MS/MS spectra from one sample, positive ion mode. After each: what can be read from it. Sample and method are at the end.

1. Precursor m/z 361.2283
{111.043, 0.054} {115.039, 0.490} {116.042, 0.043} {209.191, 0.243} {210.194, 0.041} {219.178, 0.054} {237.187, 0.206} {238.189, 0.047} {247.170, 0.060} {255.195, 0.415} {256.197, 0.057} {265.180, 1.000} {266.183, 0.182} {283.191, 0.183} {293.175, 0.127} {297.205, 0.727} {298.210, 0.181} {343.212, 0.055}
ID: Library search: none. Ranked ion formulas (unconfirmed): C16H33N4O3S+ (score 0.13, explains 89%). Small ions: 115.039 C5H7O3+. Retention time: 579 s.

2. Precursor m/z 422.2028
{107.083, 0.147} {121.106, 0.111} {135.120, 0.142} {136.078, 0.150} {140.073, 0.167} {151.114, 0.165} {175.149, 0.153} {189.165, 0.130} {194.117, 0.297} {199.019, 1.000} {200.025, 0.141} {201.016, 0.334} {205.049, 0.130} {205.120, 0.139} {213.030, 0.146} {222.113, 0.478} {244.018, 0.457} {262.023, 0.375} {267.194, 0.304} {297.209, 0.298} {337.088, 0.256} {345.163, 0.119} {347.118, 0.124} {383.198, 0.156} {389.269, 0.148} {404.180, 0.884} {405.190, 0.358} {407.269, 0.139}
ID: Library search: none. No confident formula. Retention time: 580 s.

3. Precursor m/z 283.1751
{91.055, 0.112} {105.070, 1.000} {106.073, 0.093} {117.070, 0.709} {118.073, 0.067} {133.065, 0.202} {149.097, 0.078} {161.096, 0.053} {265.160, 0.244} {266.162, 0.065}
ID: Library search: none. Ranked ion formulas (unconfirmed): C12H27O7+ (score 0.16, explains 62%). Small ions: 105.070 C8H9+, 91.055 C7H7+. Retention time: 581 s.

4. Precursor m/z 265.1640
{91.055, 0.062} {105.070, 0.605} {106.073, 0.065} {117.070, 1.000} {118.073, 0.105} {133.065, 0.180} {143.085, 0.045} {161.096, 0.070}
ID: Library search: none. Ranked ion formulas (unconfirmed): C16H25OS+ (score 0.45, explains 74%); C12H25O6+ (score 0.20, explains 71%). Small ions: 117.070 C9H9+, 105.070 C8H9+, 91.055 C7H7+. Retention time: 581 s.

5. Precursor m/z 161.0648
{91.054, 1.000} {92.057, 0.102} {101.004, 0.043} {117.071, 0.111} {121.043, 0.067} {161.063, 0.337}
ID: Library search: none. No confident formula. Retention time: 582 s.

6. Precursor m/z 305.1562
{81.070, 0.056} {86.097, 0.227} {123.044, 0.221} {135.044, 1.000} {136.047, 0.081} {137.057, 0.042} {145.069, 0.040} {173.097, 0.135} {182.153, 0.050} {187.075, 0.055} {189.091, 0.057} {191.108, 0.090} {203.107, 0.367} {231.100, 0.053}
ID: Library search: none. No confident formula. Small ions: 86.097 C5H12N+, 81.070 C6H9+. Often a marker: 86.097 (leucine or isoleucine immonium); isomers are possible. Retention time: 584 s.

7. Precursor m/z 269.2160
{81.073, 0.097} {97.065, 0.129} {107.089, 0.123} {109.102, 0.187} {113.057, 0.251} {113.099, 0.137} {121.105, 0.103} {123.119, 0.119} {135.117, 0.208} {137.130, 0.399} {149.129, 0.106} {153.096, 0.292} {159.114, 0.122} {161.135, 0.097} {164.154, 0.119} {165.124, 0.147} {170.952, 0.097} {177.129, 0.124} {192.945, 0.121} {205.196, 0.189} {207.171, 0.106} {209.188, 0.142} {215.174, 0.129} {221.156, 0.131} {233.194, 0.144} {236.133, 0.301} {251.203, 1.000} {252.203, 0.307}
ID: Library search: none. No confident formula. Mass differences fit 2 H2O to 233.194. Retention time: 585 s.

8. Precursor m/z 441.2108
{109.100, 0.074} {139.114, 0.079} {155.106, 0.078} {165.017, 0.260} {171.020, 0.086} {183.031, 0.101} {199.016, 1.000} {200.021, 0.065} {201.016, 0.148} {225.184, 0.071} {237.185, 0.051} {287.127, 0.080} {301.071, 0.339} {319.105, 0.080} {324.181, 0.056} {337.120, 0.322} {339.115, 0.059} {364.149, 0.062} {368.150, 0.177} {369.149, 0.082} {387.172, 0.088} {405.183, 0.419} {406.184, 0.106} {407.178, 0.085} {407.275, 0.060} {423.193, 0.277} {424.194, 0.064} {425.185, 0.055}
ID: C23H34ClO6+; most likely C23H33ClO6 as [M+H]+. No structure assigned. Retention time: 587 s.
Peak formulas, by exact mass: m/z 109.100 C8H13+; m/z 171.020 C8H8ClO2+; m/z 199.016 C9H8ClO3+; m/z 201.016 C5H10ClO6+; m/z 225.184 C14H25O2+; m/z 237.185 C15H25O2+; m/z 287.127 C11H24ClO6+; m/z 337.120 C18H22ClO4+; m/z 339.115 C21H20ClO2+; m/z 369.149 C19H26ClO5+ (C4H8O lost); m/z 387.172 C23H28ClO3+ (3 H2O lost); m/z 405.183 C23H30ClO4+ (2 H2O lost); m/z 423.193 C23H32ClO5+ (H2O lost)

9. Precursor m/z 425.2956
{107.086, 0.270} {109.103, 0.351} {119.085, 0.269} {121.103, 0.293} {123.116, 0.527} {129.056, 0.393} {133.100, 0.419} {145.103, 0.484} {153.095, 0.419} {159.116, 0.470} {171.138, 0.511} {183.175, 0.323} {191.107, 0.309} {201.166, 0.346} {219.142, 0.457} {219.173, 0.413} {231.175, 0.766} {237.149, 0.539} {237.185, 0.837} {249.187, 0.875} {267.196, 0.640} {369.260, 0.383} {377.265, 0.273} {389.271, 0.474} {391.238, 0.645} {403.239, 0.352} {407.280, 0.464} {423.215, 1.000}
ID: Best ion formula, uncertain: C24H41O6+. This scan alone may not settle the call. Retention time: 594 s.
Peak formulas, by exact mass: m/z 107.086 C8H11+; m/z 119.085 C9H11+; m/z 123.116 C9H15+; m/z 145.103 C11H13+; m/z 159.116 C12H15+; m/z 171.138 C10H19O2+; m/z 183.175 C12H23O+; m/z 191.107 C12H15O2+; m/z 201.166 C15H21+; m/z 231.175 C16H23O+; m/z 237.149 C14H21O3+; m/z 237.185 C15H25O2+; m/z 249.187 C16H25O2+; m/z 267.196 C16H27O3+; m/z 389.271 C24H37O4+ (2 H2O lost); m/z 407.280 C24H39O5+ (H2O lost)

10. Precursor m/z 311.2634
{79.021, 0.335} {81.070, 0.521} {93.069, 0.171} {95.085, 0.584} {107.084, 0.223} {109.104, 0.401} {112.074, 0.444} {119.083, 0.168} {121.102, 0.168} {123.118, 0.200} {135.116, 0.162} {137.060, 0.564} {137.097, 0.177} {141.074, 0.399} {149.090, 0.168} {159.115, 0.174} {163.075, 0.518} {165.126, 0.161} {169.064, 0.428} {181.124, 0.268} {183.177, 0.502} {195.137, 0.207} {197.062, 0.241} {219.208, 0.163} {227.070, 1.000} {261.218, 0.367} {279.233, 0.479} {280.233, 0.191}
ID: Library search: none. No confident formula. Small ions: 81.070 C6H9+. Retention time: 596 s.

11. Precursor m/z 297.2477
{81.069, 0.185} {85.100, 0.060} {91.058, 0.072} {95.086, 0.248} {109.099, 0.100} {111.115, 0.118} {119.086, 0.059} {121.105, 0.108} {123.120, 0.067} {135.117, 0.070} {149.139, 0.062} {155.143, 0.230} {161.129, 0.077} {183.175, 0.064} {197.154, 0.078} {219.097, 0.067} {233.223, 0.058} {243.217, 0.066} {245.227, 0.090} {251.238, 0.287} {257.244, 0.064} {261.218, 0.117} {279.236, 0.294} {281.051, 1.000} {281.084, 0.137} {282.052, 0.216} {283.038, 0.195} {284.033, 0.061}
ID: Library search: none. No confident formula. Mass differences fit H2O to 279.236. Small ions: 95.086 C7H11+. Retention time: 596 s.

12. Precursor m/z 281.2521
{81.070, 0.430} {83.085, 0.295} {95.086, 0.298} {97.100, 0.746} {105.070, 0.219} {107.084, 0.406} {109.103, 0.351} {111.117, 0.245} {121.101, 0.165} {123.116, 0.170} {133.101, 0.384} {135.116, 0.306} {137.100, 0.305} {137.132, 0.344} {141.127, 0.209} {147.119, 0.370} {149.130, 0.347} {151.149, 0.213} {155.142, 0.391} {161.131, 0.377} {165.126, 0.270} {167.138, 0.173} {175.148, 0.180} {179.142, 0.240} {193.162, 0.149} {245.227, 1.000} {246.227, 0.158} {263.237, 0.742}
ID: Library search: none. No confident formula. Small ions: 81.070 C6H9+. Retention time: 598 s.

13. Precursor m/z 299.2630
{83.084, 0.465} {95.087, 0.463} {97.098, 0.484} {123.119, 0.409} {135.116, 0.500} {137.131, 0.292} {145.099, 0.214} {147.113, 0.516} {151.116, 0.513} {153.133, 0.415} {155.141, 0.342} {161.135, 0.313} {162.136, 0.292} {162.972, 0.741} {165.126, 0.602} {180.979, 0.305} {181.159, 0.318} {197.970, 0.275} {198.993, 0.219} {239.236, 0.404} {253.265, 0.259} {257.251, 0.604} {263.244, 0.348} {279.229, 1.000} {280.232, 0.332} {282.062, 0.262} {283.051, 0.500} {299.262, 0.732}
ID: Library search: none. No confident formula. Mass differences fit C2H2O to 257.251. Retention time: 600 s.

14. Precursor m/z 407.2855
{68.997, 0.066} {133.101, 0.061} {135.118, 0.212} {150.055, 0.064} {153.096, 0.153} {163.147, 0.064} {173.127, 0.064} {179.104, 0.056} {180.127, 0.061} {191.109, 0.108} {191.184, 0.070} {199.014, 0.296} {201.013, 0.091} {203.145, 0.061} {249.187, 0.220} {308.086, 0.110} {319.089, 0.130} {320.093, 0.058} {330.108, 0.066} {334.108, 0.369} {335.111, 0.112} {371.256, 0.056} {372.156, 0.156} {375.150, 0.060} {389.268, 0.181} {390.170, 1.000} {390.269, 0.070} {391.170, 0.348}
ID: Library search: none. No confident formula. Small ions: 135.118 C10H15+, 133.101 C10H13+. Retention time: 600 s.

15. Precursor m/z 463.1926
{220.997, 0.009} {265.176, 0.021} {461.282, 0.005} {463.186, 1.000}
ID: C23H33ClNaO6+; most likely C23H33ClO6 as [M+Na]+. No structure assigned. Another ion of the same compound would help confirm this. Retention time: 601 s.
Peak formulas, by exact mass: m/z 220.997 C9H7ClNaO3+; m/z 265.176 C14H26NaO3+; m/z 463.186 C23H33ClNaO6+ precursor

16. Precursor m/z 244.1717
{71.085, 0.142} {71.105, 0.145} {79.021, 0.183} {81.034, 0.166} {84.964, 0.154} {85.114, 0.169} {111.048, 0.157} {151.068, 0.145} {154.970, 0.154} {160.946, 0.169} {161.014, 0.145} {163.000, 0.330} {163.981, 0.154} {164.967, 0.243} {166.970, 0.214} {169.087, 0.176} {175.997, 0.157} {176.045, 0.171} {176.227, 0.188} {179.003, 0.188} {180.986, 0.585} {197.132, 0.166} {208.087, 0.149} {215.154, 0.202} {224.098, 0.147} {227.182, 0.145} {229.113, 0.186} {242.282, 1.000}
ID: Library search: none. No confident formula. Small ions: 81.034 C5H5O+, 71.085 C5H11+. Retention time: 603 s.

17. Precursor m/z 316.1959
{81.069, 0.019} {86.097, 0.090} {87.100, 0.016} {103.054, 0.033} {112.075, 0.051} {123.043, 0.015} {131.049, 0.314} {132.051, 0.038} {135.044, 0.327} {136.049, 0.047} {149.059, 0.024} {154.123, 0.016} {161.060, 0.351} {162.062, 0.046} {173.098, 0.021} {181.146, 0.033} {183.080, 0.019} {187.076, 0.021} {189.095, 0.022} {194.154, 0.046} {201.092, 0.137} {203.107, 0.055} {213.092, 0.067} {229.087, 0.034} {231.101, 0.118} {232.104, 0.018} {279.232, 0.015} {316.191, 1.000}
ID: C19H26NO3+; most likely C19H25NO3 as [M+H]+. No structure assigned. Retention time: 604 s.
Peak formulas, by exact mass: m/z 81.069 C6H9+; m/z 86.097 C5H12N+; m/z 103.054 C8H7+; m/z 112.075 C6H10NO+; m/z 123.043 C7H7O2+; m/z 131.049 C9H7O+; m/z 135.044 C8H7O2+; m/z 149.059 C9H9O2+; m/z 154.123 C9H16NO+; m/z 161.060 C10H9O2+; m/z 183.080 C13H11O+; m/z 187.076 C12H11O2+; m/z 194.154 C12H20NO+; m/z 201.092 C13H13O2+; m/z 203.107 C13H15O2+; m/z 213.092 C14H13O2+; m/z 229.087 C14H13O3+ (C5H13N lost); m/z 231.101 C14H15O3+ (C5H11N lost); m/z 316.191 C19H26NO3+ precursor

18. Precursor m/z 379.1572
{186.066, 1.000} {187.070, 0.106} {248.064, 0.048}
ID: [M+Na]+ of C21H24O5; best candidate, uncertain: C=CCc1ccc(OC(C)C(=O)c2ccc(OC)c(OC)c2)c(OC)c1. This scan alone may not settle the call. Retention time: 605 s.
Ranked candidates for C21H24O5 [M+Na]+: C=CCc1ccc(OC(C)C(=O)c2ccc(OC)c(OC)c2)c(OC)c1, p=0.50; other, p=0.50

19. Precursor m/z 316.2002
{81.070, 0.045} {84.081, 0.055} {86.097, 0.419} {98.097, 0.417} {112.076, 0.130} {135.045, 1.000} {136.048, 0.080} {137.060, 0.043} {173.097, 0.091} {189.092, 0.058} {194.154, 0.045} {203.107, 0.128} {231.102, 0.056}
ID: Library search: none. No confident formula. Small ions: 98.097 C6H12N+, 86.097 C5H12N+, 84.081 C5H10N+. Often a marker: 86.097 (leucine or isoleucine immonium); isomers are possible. Retention time: 609 s.

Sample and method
Mass spectrometer: Maxis II HD Bruker q-TOF
Preparation in this study: Natural product library plate 15 injected at 5 or 10 uL; Bruker Maxis II HD q-TOF, data-dependent MS/MS with varied filtering windows.
Method: filtering window 4 Da
Material: NIH natural products library plate 15
Data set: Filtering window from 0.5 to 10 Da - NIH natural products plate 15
